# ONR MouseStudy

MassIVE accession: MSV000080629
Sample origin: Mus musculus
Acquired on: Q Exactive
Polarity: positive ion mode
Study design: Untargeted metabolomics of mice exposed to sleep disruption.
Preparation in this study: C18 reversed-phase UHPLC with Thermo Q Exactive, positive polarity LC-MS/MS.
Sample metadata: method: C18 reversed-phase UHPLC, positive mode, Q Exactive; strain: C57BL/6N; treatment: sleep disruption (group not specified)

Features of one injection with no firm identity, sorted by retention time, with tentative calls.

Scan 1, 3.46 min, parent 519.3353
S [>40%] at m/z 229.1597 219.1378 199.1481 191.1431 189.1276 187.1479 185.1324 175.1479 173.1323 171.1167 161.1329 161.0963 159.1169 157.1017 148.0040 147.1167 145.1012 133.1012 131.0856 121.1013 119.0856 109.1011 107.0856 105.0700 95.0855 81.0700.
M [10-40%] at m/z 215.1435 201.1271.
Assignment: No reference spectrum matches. No formula scored well. Low-mass fragments fit 173.1323 C13H17+, 171.1167 C13H15+, 159.1169 C12H15+, 145.1012 C11H13+, 119.0856 C9H11+.

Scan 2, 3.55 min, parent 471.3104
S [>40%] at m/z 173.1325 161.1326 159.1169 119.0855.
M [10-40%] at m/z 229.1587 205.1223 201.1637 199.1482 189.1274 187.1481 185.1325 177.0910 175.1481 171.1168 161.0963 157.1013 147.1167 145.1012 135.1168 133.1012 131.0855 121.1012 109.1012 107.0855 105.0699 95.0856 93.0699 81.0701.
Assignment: Fragment formulas: 173.1325 C13H17+, 161.1326 C12H17+, 159.1169 C12H15+, 145.1012 C11H13+, 119.0855 C9H11+, 95.0856 C7H11+. C29H43O5+; most likely C29H42O5 as [M+H]+. No structure assigned. Confidence 0.86.

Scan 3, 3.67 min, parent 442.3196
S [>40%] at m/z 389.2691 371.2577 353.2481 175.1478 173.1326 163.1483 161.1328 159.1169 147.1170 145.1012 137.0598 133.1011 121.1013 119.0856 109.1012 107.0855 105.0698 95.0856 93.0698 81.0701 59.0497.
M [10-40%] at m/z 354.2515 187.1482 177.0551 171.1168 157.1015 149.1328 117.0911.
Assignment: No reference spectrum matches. No formula scored well. Low-mass fragments fit 159.1169 C12H15+, 107.0855 C8H11+, 95.0856 C7H11+, 81.0701 C6H9+, 59.0497 C3H7O+.

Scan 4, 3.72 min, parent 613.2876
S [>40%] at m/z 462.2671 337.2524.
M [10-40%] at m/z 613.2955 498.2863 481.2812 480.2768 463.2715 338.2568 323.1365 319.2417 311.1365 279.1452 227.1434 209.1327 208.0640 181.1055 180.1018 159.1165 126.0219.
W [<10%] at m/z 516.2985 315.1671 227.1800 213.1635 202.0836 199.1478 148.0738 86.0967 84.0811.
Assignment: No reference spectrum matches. No formula scored well. Low-mass fragments fit 159.1165 C12H15+, 86.0967 C5H12N+, 84.0811 C5H10N+.

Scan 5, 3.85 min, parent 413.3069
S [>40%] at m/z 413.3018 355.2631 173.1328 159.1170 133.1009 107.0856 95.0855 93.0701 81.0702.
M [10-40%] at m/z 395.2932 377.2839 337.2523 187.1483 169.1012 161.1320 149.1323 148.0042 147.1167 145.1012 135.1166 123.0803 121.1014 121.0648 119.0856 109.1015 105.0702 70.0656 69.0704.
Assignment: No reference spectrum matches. No formula scored well. Low-mass fragments fit 159.1170 C12H15+, 107.0856 C8H11+, 95.0855 C7H11+, 93.0701 C7H9+, 81.0702 C6H9+.

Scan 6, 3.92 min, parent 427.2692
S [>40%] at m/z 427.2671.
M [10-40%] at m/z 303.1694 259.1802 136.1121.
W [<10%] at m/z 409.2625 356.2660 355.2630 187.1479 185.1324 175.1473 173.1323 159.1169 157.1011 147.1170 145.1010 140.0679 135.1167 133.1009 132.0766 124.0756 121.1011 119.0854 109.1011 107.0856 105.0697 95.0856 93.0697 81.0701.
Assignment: Tentative composition C23H39O7+. Another ion of the same compound would help confirm this.

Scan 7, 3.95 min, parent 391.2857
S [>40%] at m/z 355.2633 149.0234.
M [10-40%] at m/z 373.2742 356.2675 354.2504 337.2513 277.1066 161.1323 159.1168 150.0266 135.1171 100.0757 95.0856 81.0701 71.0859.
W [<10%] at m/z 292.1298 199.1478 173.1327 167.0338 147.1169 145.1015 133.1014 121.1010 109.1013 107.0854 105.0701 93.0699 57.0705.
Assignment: Assigned ions: 355.2633 C24H35O2+, 159.1168 C12H15+, 149.0234 C8H5O3+. Tentative composition C24H39O4+. Class: Steroids and steroid derivatives. Confidence 0.81.

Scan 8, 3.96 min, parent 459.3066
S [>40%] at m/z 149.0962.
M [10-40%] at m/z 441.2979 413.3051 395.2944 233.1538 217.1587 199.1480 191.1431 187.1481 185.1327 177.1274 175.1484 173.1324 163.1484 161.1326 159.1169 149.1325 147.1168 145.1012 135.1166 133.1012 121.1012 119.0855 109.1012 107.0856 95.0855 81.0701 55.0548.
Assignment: Tentative composition C28H43O5+. This scan alone may not settle the call. Confidence 0.78.
